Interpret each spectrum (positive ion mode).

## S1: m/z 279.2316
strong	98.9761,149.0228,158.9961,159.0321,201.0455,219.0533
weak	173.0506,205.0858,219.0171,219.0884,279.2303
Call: Tentative composition C18H31O2+. Another ion of the same compound would help confirm this. Much of the strong signal is not assigned to this ion. tR 0.2 min.

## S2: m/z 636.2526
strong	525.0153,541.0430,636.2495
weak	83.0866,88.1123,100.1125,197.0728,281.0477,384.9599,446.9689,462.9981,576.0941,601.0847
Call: Low-mass fragments fit 100.1125 C6H14N+, 88.1123 C5H14N+, 83.0866 C6H11+. tR 2.9 min.

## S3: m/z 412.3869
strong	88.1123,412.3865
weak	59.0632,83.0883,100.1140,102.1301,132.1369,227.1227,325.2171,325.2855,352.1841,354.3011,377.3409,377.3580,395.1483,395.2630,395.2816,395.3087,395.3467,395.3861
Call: Tentative formulas, best first: C24H50N3O2+ 0.13. Low-mass fragments fit 132.1369 C7H18NO+, 88.1123 C5H14N+. tR 2.7 min.

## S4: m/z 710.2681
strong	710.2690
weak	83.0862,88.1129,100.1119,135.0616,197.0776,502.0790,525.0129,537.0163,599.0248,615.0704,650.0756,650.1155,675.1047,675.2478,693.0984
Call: Low-mass fragments fit 100.1119 C6H14N+, 83.0862 C6H11+. tR 3.9 min.

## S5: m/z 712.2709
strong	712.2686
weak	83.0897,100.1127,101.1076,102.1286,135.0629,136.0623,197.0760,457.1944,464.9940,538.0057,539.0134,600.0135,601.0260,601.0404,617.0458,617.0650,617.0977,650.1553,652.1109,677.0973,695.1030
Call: Low-mass fragments fit 102.1286 C6H16N+, 101.1076 C5H13N2+, 100.1127 C6H14N+. tR 3.9 min.

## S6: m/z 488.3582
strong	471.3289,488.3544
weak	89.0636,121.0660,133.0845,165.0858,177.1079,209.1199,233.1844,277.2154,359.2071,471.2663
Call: Neutral losses: NH3 to 471.3289. tR 1.2 min.

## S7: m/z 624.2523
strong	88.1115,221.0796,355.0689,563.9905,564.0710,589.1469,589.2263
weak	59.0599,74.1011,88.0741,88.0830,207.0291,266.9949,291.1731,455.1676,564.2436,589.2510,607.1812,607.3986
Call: Low-mass fragments fit 88.1115 C5H14N+, 88.0741 C4H10NO+. tR 3.0 min.

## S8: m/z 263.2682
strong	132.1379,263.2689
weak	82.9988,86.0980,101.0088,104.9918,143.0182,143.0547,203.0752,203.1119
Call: Tentative composition C14H35N2O2+. Another ion of the same compound would help confirm this. (p = 0.53). tR 4.2 min.
Peaks:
- m/z 132.1379 C7H18NO+
- m/z 263.2689 precursor

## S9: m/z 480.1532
strong	207.0315,223.0628,281.0503,297.0822,355.0681,371.1004,463.1292
weak	149.0441,167.0553,265.0200,266.9983,341.0170,429.0869,445.1194,480.1575
Call: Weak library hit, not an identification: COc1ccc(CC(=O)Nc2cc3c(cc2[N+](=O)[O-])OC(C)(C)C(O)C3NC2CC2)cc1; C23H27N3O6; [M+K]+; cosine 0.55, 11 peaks. Neutral losses: NH3 to 463.1292. tR 2.0 min.

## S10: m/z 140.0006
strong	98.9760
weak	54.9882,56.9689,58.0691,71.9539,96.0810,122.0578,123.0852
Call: Likely inorganic or metal-containing ion. (p = 0.80). tR 2.4 min.

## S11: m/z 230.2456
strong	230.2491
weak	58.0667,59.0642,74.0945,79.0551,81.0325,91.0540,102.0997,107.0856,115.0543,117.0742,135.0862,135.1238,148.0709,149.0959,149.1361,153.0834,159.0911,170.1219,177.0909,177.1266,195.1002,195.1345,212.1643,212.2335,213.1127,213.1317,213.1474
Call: Neutral losses: H2O to 212.2335. tR 1.1 min.

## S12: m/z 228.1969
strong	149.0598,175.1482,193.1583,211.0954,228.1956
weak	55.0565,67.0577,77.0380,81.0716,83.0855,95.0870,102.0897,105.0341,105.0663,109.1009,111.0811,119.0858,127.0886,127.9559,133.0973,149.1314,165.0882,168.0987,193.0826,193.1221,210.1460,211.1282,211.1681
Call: The ion is C13H26NO2+. tR 0.2 min.

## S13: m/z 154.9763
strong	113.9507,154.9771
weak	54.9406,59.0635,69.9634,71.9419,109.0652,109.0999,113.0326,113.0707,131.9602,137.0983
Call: Likely inorganic or metal-containing ion. (p = 0.80). tR 1.1 min.

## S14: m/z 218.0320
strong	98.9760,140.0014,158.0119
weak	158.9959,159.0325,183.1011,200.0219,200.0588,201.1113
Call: Probably not a sample metabolite as such: calcium adduct ion, CaC6H12NO5+. (p = 0.62). tR 1.5 min.

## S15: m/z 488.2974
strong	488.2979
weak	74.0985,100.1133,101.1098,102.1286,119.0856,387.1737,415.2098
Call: Low-mass fragments fit 119.0856 C9H11+, 102.1286 C6H16N+. tR 0.6 min.

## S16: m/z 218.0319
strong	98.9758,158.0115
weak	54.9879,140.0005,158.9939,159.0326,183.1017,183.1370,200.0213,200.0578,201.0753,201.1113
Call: Probably not a sample metabolite as such: calcium adduct ion, CaC6H12NO5+. (p = 0.62). tR 4.2 min.

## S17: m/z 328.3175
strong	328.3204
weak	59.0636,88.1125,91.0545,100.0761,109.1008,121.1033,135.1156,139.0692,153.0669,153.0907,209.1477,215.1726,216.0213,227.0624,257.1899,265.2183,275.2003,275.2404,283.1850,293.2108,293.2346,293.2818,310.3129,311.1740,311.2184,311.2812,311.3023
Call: Neutral losses: H2O + NH3 to 293.2818. Low-mass fragments fit 109.1008 C8H13+, 91.0545 C7H7+, 88.1125 C5H14N+. tR 2.2 min.

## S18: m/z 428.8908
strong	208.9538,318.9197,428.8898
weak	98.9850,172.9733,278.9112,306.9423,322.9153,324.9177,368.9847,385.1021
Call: Likely formula C9H15Cl6O4P ([M+H]+, ion C9H16Cl6O4P+). tR 0.8 min.

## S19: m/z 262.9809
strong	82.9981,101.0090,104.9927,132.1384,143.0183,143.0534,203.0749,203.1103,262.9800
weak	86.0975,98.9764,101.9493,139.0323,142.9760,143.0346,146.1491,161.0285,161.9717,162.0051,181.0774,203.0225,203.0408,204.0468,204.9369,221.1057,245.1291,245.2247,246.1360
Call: Unknown. tR 2.5 min.

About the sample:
Study design: Glioblastoma stem-like cells (GSC 8-11) were transduced with lentiviral shRNA against ACADM (two hairpins) or a scrambled control to see how lipid levels change when ACADM is knocked down. Each sample was split into four replicates for lipidomics.
Material: standard lipid mix
Run type: standard
Project: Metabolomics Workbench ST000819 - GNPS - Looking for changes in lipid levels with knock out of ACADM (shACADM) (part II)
